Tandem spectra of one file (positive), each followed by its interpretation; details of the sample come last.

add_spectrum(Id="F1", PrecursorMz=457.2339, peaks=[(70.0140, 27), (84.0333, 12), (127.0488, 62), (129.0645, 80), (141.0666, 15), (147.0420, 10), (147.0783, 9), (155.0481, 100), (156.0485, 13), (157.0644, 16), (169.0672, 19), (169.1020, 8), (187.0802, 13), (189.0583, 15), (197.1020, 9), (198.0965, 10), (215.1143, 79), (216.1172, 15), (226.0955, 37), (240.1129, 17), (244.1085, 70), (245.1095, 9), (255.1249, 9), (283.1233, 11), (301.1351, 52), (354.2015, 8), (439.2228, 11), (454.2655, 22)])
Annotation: Losses from the precursor: H2O to 439.2228. By mass alone: 169.1020 C13H13+. Elutes at 68 s.

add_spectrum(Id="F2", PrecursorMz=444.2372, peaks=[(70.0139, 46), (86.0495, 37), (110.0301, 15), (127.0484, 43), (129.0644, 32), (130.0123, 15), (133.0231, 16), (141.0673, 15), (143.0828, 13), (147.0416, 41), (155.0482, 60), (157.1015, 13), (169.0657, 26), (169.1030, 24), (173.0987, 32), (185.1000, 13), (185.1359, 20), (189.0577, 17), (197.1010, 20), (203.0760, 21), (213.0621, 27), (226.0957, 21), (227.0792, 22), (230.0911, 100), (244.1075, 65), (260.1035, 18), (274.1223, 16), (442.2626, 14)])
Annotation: By mass alone: 157.1015 C12H13+. Elutes at 87 s.

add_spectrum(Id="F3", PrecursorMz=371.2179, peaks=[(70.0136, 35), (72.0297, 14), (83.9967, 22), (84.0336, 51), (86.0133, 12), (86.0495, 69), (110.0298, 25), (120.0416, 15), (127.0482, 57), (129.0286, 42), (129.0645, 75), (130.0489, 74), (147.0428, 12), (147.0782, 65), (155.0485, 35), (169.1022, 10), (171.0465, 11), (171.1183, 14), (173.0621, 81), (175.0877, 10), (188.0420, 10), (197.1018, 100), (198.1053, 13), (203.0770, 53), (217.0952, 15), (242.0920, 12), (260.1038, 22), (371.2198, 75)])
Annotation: By mass alone: 169.1022 C13H13+. Elutes at 53 s.

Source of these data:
Organism: Paenibacillus peoriae
Acquired on: impact HD
Preparation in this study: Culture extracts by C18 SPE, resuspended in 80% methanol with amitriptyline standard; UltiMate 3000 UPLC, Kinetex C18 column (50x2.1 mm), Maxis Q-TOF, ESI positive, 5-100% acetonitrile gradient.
Strain: DSM 8320
Setting: growth temperature 30 C
Medium: DSMZ medium 1
Extract: methanol
Study: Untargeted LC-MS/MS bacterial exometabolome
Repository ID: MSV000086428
